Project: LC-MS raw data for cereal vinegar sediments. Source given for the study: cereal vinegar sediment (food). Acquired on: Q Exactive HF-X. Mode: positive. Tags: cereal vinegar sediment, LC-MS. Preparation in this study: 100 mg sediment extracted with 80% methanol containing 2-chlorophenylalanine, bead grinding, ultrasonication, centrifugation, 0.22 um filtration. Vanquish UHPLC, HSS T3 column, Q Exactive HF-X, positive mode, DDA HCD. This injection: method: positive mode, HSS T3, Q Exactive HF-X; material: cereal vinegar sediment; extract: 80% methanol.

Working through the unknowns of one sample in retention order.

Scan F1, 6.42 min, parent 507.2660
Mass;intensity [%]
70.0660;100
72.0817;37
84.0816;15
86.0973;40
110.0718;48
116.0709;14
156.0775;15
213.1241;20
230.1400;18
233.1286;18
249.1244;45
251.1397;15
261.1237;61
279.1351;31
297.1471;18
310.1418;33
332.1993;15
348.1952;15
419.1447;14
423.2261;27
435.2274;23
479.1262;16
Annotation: Formula candidates: C21H39N4O10+, score 0.10. Low-mass fragments fit 156.0775 C6H10N3O2+, 116.0709 C5H10NO2+, 110.0718 C5H8N3+, 86.0973 C5H12N+, 84.0816 C5H10N+, 72.0817 C4H10N+, 70.0660 C4H8N+.

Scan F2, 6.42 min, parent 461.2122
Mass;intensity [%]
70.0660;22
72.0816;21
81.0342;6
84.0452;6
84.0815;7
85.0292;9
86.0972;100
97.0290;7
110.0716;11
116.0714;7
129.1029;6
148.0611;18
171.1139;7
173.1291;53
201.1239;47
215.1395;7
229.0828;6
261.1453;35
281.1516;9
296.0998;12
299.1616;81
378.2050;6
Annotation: Formula candidates: C20H33N2O10+, score 0.49; C21H29N6O6+, score 0.38. Neutral losses: C6H10O5 to 299.1616. Low-mass fragments fit 173.1291 C8H17N2O2+, 171.1139 C8H15N2O2+, 148.0611 C5H10NO4+, 129.1029 C6H13N2O+, 116.0714 C5H10NO2+, 110.0716 C5H8N3+, 97.0290 C5H5O2+, 86.0972 C5H12N+, 85.0292 C4H5O2+, 84.0815 C5H10N+, 84.0452 C4H6NO+, 81.0342 C5H5O+, 72.0816 C4H10N+, 70.0660 C4H8N+.

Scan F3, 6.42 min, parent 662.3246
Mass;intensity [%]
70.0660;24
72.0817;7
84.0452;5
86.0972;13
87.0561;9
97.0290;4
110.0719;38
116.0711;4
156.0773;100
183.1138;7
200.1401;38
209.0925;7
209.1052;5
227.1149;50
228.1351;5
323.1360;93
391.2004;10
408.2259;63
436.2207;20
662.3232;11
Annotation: Low-mass fragments fit 156.0773 C6H10N3O2+, 110.0719 C5H8N3+, 87.0561 C3H7N2O+, 86.0972 C5H12N+, 84.0452 C4H6NO+, 72.0817 C4H10N+, 70.0660 C4H8N+.

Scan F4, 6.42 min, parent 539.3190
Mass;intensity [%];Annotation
70.0660;29;C4H8N+
72.0816;15;C4H10N+
86.0973;7;C5H12N+
110.0718;8;C5H8N3+
147.0771;14;C5H11N2O3+
169.1342;11;C9H17N2O+
197.1291;28;C10H17N2O2+
227.1024;6;
240.1358;7;C11H18N3O3+
244.1301;100;C10H18N3O4+
521.2252;4;
Annotation: Tentatively CC(C)C(N)C(=O)N1CCCC1C(=O)NC(C(=O)N1CCCC1C(=O)NC(CCC(N)=O)C(=O)O)C(C)C or a related isomer (C25H42N6O7, [M+H]+). Estimated probability 0.60.
Chance of each structure for C25H42N6O7 [M+H]+: 0.60 CC(C)C(N)C(=O)N1CCCC1C(=O)NC(C(=O)N1CCCC1C(=O)NC(CCC(N)=O)C(=O)O)C(C)C | 0.40 something else

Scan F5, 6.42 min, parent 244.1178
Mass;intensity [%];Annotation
70.0659;100;C4H8N+
72.0816;18;C4H10N+
86.0972;15;C5H12N+
97.0291;17;C5H5O2+
106.0658;30;C7H8N+
112.0763;23;C6H10NO+
120.0812;14;C8H10N+
133.0323;70;
143.0584;13;
144.1023;25;C7H14NO2+
147.0771;14;
150.0917;12;C9H12NO+ (C2H6O4 lost)
152.0710;43;C8H10NO2+ (C3H8O3 lost)
156.0661;29;C7H10NO3+ (C4H8O2 lost)
156.1387;15;C9H18NO+ (C2O4 lost)
162.0554;12;C9H8NO2+ (C2H10O3 lost)
196.0980;12;C10H14NO3+ (CH4O2 lost)
198.0921;13;
198.1128;46;C10H16NO3+ (CH2O2 lost)
226.0711;13;
226.1474;11;
244.1190;46;precursor
Annotation: Likely formula C11H17NO5 ([M+H]+, ion C11H18NO5+). Estimated probability 0.88.

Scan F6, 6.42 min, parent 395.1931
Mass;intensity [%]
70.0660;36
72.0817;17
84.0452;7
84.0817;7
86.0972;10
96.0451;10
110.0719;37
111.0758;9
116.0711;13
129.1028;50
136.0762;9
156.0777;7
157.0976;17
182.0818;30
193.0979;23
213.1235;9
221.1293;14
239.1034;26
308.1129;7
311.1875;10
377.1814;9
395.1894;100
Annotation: Formula candidates: C18H27N4O6+, score 0.42. Low-mass fragments fit 157.0976 C7H13N2O2+, 156.0777 C6H10N3O2+, 136.0762 C8H10NO+, 129.1028 C6H13N2O+, 116.0711 C5H10NO2+, 110.0719 C5H8N3+, 96.0451 C5H6NO+, 86.0972 C5H12N+, 84.0817 C5H10N+, 84.0452 C4H6NO+, 72.0817 C4H10N+, 70.0660 C4H8N+.

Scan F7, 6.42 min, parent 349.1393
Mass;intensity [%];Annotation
70.0660;31;C4H8N+
72.0817;16;C4H10N+
81.0343;56;C5H5O+
84.0452;11;C4H6NO+
86.0972;27;C5H12N+
110.0717;15;
116.0713;16;C5H10NO2+
136.0762;32;C8H10NO+
140.1075;10;C8H14NO+
144.0812;12;C10H10N+
165.0553;13;C9H9O3+
182.0819;15;C9H12NO3+
204.0871;16;C8H14NO5+
217.0983;10;C12H13N2O2+
220.0614;21;C11H10NO4+
243.1353;17;
255.1126;10;
301.1201;11;C16H17N2O4+ (CH4O2 lost)
306.0937;15;
331.0948;31;
331.1344;11;
349.1404;100;precursor
Annotation: Likely formula C17H20N2O6 ([M+H]+, ion C17H21N2O6+). This scan alone may not settle the call. Estimated probability 0.80.

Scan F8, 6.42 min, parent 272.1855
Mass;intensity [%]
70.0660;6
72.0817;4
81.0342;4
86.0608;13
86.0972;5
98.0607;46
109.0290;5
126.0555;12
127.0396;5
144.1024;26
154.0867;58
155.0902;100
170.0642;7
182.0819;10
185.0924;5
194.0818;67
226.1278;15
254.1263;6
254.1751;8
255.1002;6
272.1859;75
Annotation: Low-mass fragments fit 154.0867 C8H12NO2+, 144.1024 C7H14NO2+, 127.0396 C6H7O3+, 126.0555 C6H8NO2+, 98.0607 C5H8NO+, 86.0608 C4H8NO+, 70.0660 C4H8N+.

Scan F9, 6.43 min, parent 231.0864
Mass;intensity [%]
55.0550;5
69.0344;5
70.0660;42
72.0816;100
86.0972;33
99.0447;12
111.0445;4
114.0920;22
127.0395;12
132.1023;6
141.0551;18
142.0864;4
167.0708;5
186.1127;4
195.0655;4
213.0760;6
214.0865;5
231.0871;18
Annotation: Neutral losses: C5H8O4 to 99.0447. Low-mass fragments fit 141.0551 C7H9O3+, 127.0395 C6H7O3+, 99.0447 C5H7O2+, 72.0816 C4H10N+, 70.0660 C4H8N+.

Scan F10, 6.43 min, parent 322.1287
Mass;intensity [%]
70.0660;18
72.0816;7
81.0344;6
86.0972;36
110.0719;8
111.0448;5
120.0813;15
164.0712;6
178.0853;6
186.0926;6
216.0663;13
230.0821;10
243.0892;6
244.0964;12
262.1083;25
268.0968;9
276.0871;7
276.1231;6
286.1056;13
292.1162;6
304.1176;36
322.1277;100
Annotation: Neutral losses: C2H6O to 276.0871, C2H4O2 to 262.1083. Low-mass fragments fit 120.0813 C8H10N+, 111.0448 C6H7O2+, 110.0719 C5H8N3+, 86.0972 C5H12N+, 81.0344 C5H5O+, 72.0816 C4H10N+, 70.0660 C4H8N+.

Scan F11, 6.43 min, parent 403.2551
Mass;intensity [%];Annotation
70.0660;8;C4H8N+
72.0816;83;C4H10N+
86.0972;100;C5H12N+
129.1028;14;C6H13N2O+
143.1184;24;C7H15N2O+
144.1021;5;C7H14NO2+
157.0976;20;C7H13N2O2+
171.1134;41;C8H15N2O2+
215.1401;6;C10H19N2O3+
233.1114;9;
233.1478;13;
241.1523;5;C7H21N4O5+
Annotation: Likely formula C18H34N4O6 ([M+H]+, ion C18H35N4O6+). Estimated probability 0.82.

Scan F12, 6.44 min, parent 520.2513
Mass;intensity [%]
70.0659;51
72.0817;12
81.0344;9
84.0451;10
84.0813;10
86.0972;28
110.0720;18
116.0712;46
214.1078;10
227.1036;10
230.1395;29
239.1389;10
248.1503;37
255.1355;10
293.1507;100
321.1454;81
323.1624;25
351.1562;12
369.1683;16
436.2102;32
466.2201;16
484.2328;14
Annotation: Neutral losses: 2 H2O to 484.2328. Low-mass fragments fit 116.0712 C5H10NO2+, 110.0720 C5H8N3+, 86.0972 C5H12N+, 84.0813 C5H10N+, 84.0451 C4H6NO+, 81.0344 C5H5O+, 72.0817 C4H10N+, 70.0659 C4H8N+.

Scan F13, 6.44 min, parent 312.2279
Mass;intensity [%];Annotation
70.0659;18;C4H8N+
72.0816;5;C4H10N+
81.0344;6;C5H5O+
84.0816;6;C5H10N+
86.0972;10;C5H12N+
134.0968;4;C9H12N+
138.0920;5;C8H12NO+
141.1027;7;C7H13N2O+
180.0636;7;
197.1655;7;C11H21N2O+
215.1397;13;C10H19N2O3+ (C6H11N lost)
225.1606;51;C12H21N2O2+ (C4H9NO lost)
234.0753;5;
235.1079;6;
252.0884;4;
253.1197;5;
267.1349;4;
294.0972;5;
294.1345;6;
294.2173;10;
295.1302;5;
312.2292;100;precursor
Annotation: Tentative composition C16H30N3O3+. Estimated probability 0.82.

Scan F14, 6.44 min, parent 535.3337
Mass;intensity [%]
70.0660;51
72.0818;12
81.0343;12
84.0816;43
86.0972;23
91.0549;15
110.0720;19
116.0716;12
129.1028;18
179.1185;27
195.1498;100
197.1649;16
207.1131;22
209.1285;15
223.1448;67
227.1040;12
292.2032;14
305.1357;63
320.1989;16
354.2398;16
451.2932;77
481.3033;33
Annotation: Neutral losses: 3 H2O to 481.3033. Low-mass fragments fit 129.1028 C6H13N2O+, 116.0716 C5H10NO2+, 110.0720 C5H8N3+, 91.0549 C7H7+, 86.0972 C5H12N+, 84.0816 C5H10N+, 81.0343 C5H5O+, 70.0660 C4H8N+.

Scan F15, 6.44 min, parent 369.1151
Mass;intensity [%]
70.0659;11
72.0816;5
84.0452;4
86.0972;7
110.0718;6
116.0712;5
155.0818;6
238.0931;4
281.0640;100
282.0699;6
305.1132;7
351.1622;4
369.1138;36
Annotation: Formula candidates: C13H17N6O7+, score 0.32. Low-mass fragments fit 155.0818 C7H11N2O2+, 116.0712 C5H10NO2+, 110.0718 C5H8N3+, 86.0972 C5H12N+, 70.0659 C4H8N+.
